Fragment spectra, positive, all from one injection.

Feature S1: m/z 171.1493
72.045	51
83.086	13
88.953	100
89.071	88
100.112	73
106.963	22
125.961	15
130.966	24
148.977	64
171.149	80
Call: Likely formula C9H18N2O ([M+H]+, ion C9H19N2O+). Observed at 403 s.

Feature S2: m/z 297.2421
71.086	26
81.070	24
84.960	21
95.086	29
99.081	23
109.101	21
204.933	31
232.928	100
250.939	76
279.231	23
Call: Ion formula C18H33O3+; adduct and structure open. Much of the strong signal is not assigned to this ion. Observed at 404 s.

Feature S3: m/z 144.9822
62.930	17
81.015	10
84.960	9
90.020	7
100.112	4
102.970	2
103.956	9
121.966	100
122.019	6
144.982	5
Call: Likely inorganic or metal-containing ion. Observed at 405 s.

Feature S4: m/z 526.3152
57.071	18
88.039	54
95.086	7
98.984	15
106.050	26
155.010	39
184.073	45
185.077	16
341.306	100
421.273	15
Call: Tentatively the lipid LPS 18:0 (C24H48NO9P, [M+H]+). Observed at 406 s.
Fragment ions: 57.071 = C4H9+; 88.039 = C3H6NO2+; 95.086 = C7H11+; 98.984 = H4O4P+; 106.050 = C3H8NO3+; 155.010 = C3H8O5P+; 184.073 = C5H15NO4P+; 341.306 = C21H41O3+; 421.273 = C21H42O6P+

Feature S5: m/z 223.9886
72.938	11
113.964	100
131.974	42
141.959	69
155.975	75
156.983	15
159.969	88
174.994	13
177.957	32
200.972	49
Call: Likely inorganic or metal-containing ion. Observed at 407 s.

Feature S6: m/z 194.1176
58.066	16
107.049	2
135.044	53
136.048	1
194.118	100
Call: Tentatively (4-carboxyphenyl)methyl-trimethylazanium, C[N+](C)(C)Cc1ccc(C(=O)O)cc1 (C11H16NO2, [M]+). Observed at 408 s.
Fragment ions: 58.066 = C3H8N+; 107.049 = C7H7O+ (C4H9NO lost); 135.044 = C8H7O2+ (C3H9N lost); 194.118 = C11H16NO2+ (precursor)
Possible structures for C11H16NO2 [M]+ (probability): 0.58 (4-carboxyphenyl)methyl-trimethylazanium, C[N+](C)(C)Cc1ccc(C(=O)O)cc1; 0.06 (3-carboxyphenyl)methyl-trimethylazanium, C[N+](C)(C)Cc1cccc(C(=O)O)c1; 0.36 something else

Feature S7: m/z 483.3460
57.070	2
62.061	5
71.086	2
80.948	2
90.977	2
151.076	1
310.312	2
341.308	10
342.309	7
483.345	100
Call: Best ion formula, uncertain: C31H47O4+. A better scan would help confirm this. Observed at 409 s.

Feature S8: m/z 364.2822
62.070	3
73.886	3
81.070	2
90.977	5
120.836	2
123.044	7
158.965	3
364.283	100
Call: Ion formula C20H39NNaO3+; adduct and structure open. Another ion of the same compound would help confirm this. Observed at 409 s.

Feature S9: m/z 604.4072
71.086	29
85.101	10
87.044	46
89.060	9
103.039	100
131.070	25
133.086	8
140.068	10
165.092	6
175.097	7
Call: Tentatively CCCCCCCCCc1ccc(OCCOCCOCCOCCOCCOCCOCCOCC(=O)O)cc1 (C31H54O10, [M+NH4]+). Class: Phenol ethers. Observed at 411 s.
Fragment ions: 71.086 = C5H11+; 85.101 = C6H13+; 87.044 = C4H7O2+; 89.060 = C4H9O2+; 103.039 = C4H7O3+; 131.070 = C6H11O3+; 133.086 = C6H13O3+; 165.092 = C10H13O2+; 175.097 = C8H15O4+
Possible structures for C31H54O10 [M+NH4]+ (probability): 0.50 CCCCCCCCCc1ccc(OCCOCCOCCOCCOCCOCCOCCOCC(=O)O)cc1; 0.07 CCC(C)CCC(CC)c1ccc(OCCOCCOCCOCCOCCOCCOCCOCC(=O)O)cc1; 0.43 something else

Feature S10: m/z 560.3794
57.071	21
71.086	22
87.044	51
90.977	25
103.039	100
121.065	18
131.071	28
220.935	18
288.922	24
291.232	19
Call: Tentatively CCCCCCCCCc1ccc(OCCOCCOCCOCCOCCOCCOCC(=O)O)cc1 (C29H50O9, [M+NH4]+). Class: Phenol ethers. Observed at 413 s.
Fragment ions: 57.071 = C4H9+; 71.086 = C5H11+; 87.044 = C4H7O2+; 103.039 = C4H7O3+; 121.065 = C8H9O+; 131.071 = C6H11O3+; 291.232 = C19H31O2+
Possible structures for C29H50O9 [M+NH4]+ (probability): 0.69 CCCCCCCCCc1ccc(OCCOCCOCCOCCOCCOCCOCC(=O)O)cc1; 0.03 CCC(C)CCC(CC)c1ccc(OCCOCCOCCOCCOCCOCCOCC(=O)O)cc1; 0.28 something else

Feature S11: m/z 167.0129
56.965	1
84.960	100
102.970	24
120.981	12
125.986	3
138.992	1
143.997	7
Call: Likely inorganic or metal-containing ion. Observed at 413 s.

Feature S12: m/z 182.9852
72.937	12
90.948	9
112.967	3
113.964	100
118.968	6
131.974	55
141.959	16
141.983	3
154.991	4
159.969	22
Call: Likely inorganic or metal-containing ion. Observed at 414 s.

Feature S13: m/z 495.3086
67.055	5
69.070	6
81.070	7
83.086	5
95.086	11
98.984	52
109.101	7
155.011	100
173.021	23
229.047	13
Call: Likely formula C24H47O8P ([M+H]+, ion C24H48O8P+). Class: Glycerophospholipids. Observed at 415 s.
Fragment ions: 67.055 = C5H7+; 69.070 = C5H9+; 81.070 = C6H9+; 83.086 = C6H11+; 95.086 = C7H11+; 98.984 = H4O4P+; 109.101 = C8H13+; 155.011 = C3H8O5P+; 173.021 = C3H10O6P+; 229.047 = C6H14O7P+

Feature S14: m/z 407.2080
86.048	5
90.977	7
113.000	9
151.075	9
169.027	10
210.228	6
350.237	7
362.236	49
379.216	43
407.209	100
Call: Best ion formula, uncertain: C23H27N4O3+. A better scan would help confirm this. Observed at 416 s.

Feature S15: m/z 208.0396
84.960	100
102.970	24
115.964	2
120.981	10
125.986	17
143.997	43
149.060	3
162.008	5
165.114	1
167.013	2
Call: Probably not a sample metabolite as such: calcium adduct ion, CaC7H10N3O2+. Observed at 419 s.
